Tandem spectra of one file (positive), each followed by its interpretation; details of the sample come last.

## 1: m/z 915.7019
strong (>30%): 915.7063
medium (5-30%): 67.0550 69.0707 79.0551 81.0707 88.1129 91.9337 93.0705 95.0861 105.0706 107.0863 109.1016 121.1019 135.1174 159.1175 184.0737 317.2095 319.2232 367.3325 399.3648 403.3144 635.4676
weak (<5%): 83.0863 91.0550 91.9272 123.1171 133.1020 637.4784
By mass alone: 159.1175 C12H15+, 135.1174 C10H15+, 133.1020 C10H13+, 123.1171 C9H15+, 121.1019 C9H13+, 109.1016 C8H13+, 107.0863 C8H11+, 105.0706 C8H9+, 95.0861 C7H11+, 93.0705 C7H9+, 91.0550 C7H7+, 88.1129 C5H14N+, 83.0863 C6H11+, 81.0707 C6H9+, 79.0551 C6H7+, 69.0707 C5H9+, 67.0550 C5H7+. Often a marker: 91.0550 (benzyl or tropylium); isomers are possible. Formula: undetermined. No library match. RT = 861 s

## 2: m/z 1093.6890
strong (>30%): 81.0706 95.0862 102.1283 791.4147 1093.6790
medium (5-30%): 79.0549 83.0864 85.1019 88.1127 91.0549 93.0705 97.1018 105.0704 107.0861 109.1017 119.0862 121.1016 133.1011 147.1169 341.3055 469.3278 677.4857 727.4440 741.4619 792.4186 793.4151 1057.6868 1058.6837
By mass alone: 147.1169 C11H15+, 133.1011 C10H13+, 121.1016 C9H13+, 119.0862 C9H11+, 109.1017 C8H13+, 107.0861 C8H11+, 105.0704 C8H9+, 102.1283 C6H16N+, 97.1018 C7H13+, 95.0862 C7H11+, 93.0705 C7H9+, 91.0549 C7H7+, 88.1127 C5H14N+, 85.1019 C6H13+, 83.0864 C6H11+, 81.0706 C6H9+, 79.0549 C6H7+. Often a marker: 91.0549 (benzyl or tropylium); isomers are possible. Formula: undetermined. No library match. RT = 894 s

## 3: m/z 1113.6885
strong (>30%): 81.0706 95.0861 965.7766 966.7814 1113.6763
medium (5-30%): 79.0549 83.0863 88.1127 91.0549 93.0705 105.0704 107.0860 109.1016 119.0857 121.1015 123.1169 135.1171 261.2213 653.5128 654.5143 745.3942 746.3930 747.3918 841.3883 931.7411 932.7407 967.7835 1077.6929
By mass alone: 135.1171 C10H15+, 123.1169 C9H15+, 121.1015 C9H13+, 119.0857 C9H11+, 109.1016 C8H13+, 107.0860 C8H11+, 105.0704 C8H9+, 95.0861 C7H11+, 93.0705 C7H9+, 91.0549 C7H7+, 88.1127 C5H14N+, 83.0863 C6H11+, 81.0706 C6H9+, 79.0549 C6H7+. Often a marker: 91.0549 (benzyl or tropylium); isomers are possible. Formula: undetermined. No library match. RT = 912 s

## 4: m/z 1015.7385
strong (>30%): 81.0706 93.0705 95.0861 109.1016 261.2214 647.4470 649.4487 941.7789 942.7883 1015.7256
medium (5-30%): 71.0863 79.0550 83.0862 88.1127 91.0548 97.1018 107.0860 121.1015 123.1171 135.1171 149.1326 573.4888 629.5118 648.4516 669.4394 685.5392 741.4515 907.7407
By mass alone: 149.1326 C11H17+, 135.1171 C10H15+, 123.1171 C9H15+, 121.1015 C9H13+, 109.1016 C8H13+, 107.0860 C8H11+, 97.1018 C7H13+, 95.0861 C7H11+, 93.0705 C7H9+, 91.0548 C7H7+, 88.1127 C5H14N+, 83.0862 C6H11+, 81.0706 C6H9+, 79.0550 C6H7+, 71.0863 C5H11+. Often a marker: 91.0548 (benzyl or tropylium); isomers are possible. Formula: undetermined. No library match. RT = 933 s

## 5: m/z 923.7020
strong (>30%): 74.0972 923.7107 [precursor]
medium (5-30%): 67.0550 [C5H7+] 69.0707 [C5H9+] 79.0549 [C6H7+] 81.0706 [C6H9+] 83.0862 [C6H11+] 91.0549 [C7H7+] 93.0705 [C7H9+] 95.0862 [C7H11+] 105.0704 [C8H9+] 107.0861 [C8H11+] 109.1018 [C8H13+] 121.1014 [C9H13+] 135.1171 [C10H15+] 625.5121 626.5168 884.7402 885.7336
weak (<5%): 71.0860 [C5H11+] 119.0859 [C9H11+] 123.1174 [C9H15+] 131.0858 [C10H11+] 133.1017 [C10H13+] 573.4866 [C35H66NaO4+] 598.4891 624.5087 [C39H69NaO4+•] 627.5212
Ion formula probably C59H96NaO6+. RT = 937 s

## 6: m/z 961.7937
strong (>30%): 88.1127 [C5H14N+]
medium (5-30%): 91.9279 91.9342 95.0862 [C7H11+] 689.4562
weak (<5%): 66.9695 71.0862 [C5H11+] 327.2879
Ion formula probably C61H105N2O6+. Another ion of the same compound would help confirm this. RT = 945 s

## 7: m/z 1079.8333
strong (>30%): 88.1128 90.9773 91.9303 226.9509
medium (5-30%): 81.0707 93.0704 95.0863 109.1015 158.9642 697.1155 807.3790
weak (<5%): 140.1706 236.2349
By mass alone: 109.1015 C8H13+, 95.0863 C7H11+, 93.0704 C7H9+, 88.1128 C5H14N+, 81.0707 C6H9+. Formula: undetermined. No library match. RT = 950 s

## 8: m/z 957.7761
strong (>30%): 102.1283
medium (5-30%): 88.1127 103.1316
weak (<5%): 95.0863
By mass alone: 102.1283 C6H16N+, 88.1127 C5H14N+. Formula: undetermined. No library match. RT = 950 s

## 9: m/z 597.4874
strong (>30%): 67.0550 [C5H7+] 81.0707 [C6H9+] 88.1127 95.0861 [C7H11+] 597.4882 [precursor]
medium (5-30%): 55.0550 [C4H7+] 59.0612 69.0705 [C5H9+] 73.0292 [C3H5O2+] 79.0550 [C6H7+] 83.0862 [C6H11+] 91.0549 [C7H7+] 91.9311 93.0704 [C7H9+] 102.1283 105.0706 [C8H9+] 107.0862 [C8H11+] 109.1017 [C8H13+] 121.1017 [C9H13+] 123.1172 [C9H15+] 133.1016 [C10H13+] 135.1170 [C10H15+] 161.1326 [C12H17+]
weak (<5%): 57.0708 [C4H9+] 89.0603 119.0860 [C9H11+] 335.9242 337.2744 [C21H37O3+]
Ion formula C39H65O4+; adduct and structure open. RT = 957 s

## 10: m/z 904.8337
strong (>30%): 102.1283
medium (5-30%): 74.0972
weak (<5%): 67.0550 75.1004 81.0706 [C6H9+] 95.0862 103.1315
Ion formula probably C57H110NO6+. RT = 966 s

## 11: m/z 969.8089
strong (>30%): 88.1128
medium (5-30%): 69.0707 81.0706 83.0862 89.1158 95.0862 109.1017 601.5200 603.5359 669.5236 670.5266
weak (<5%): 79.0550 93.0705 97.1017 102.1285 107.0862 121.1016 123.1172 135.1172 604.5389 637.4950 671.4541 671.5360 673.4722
By mass alone: 109.1017 C8H13+, 95.0862 C7H11+, 88.1128 C5H14N+, 83.0862 C6H11+, 81.0706 C6H9+, 69.0707 C5H9+. Formula: undetermined. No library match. RT = 966 s

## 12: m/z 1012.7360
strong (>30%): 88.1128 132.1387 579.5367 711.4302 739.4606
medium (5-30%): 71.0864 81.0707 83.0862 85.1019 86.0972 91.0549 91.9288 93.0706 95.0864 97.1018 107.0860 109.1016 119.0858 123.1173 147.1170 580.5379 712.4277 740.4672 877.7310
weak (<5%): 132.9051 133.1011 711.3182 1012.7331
By mass alone: 147.1170 C11H15+, 132.1387 C7H18NO+, 123.1173 C9H15+, 119.0858 C9H11+, 109.1016 C8H13+, 107.0860 C8H11+, 97.1018 C7H13+, 95.0864 C7H11+, 93.0706 C7H9+, 91.0549 C7H7+, 88.1128 C5H14N+, 86.0972 C5H12N+, 85.1019 C6H13+, 83.0862 C6H11+, 81.0707 C6H9+, 71.0864 C5H11+. Often a marker: 86.0972 (leucine or isoleucine immonium); isomers are possible. Formula: undetermined. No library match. RT = 968 s

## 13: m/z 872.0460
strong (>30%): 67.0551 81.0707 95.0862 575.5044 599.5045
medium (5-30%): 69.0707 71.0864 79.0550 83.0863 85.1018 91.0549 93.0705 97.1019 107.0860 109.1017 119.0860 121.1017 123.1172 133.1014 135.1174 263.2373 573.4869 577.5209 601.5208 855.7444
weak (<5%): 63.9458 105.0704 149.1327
By mass alone: 135.1174 C10H15+, 133.1014 C10H13+, 123.1172 C9H15+, 121.1017 C9H13+, 119.0860 C9H11+, 109.1017 C8H13+, 107.0860 C8H11+, 97.1019 C7H13+, 95.0862 C7H11+, 93.0705 C7H9+, 91.0549 C7H7+, 85.1018 C6H13+, 83.0863 C6H11+, 81.0707 C6H9+, 79.0550 C6H7+, 71.0864 C5H11+, 69.0707 C5H9+, 67.0551 C5H7+. Formula: undetermined. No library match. RT = 970 s

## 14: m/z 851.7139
strong (>30%): 851.7106 [precursor]
medium (5-30%): 59.0613 67.0551 [C5H7+] 69.0707 [C5H9+] 71.0863 [C5H11+] 81.0706 [C6H9+] 83.0863 [C6H11+] 85.1019 [C6H13+] 93.0705 [C7H9+] 95.0862 [C7H11+] 109.1016 [C8H13+] 573.4896
weak (<5%): 79.0551 [C6H7+] 91.0550 [C7H7+] 97.1020 [C7H13+] 121.1012 [C9H13+] 123.1174 [C9H15+] 135.1178 [C10H15+] 184.0746 239.2387 [C16H31O+] 549.4896 550.4904 551.5007 [C33H68NaO4+] 552.5008 575.4978 576.5007 577.5065 595.4742 [C37H64NaO4+]
Ion formula probably C53H96NaO6+. Likely class: Glycerolipids. RT = 972 s

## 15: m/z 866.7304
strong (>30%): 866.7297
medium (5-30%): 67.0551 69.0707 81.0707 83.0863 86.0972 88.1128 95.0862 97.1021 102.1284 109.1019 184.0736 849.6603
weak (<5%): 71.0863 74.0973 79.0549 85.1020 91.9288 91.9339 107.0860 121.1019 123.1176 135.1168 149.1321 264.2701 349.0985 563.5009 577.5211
By mass alone: 135.1168 C10H15+, 123.1176 C9H15+, 121.1019 C9H13+, 109.1019 C8H13+, 107.0860 C8H11+, 102.1284 C6H16N+, 97.1021 C7H13+, 95.0862 C7H11+, 88.1128 C5H14N+, 86.0972 C5H12N+, 85.1020 C6H13+, 83.0863 C6H11+, 81.0707 C6H9+, 79.0549 C6H7+, 74.0973 C4H12N+, 71.0863 C5H11+, 69.0707 C5H9+, 67.0551 C5H7+. Formula: undetermined. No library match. RT = 975 s

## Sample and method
Species: Homo sapiens
Instrument: Q-Exactive
Preparation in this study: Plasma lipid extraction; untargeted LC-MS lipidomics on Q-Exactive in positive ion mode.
Clinical group: early-stage lung cancer
Material: plasma
Method: positive mode LC-MS, Q-Exactive
Data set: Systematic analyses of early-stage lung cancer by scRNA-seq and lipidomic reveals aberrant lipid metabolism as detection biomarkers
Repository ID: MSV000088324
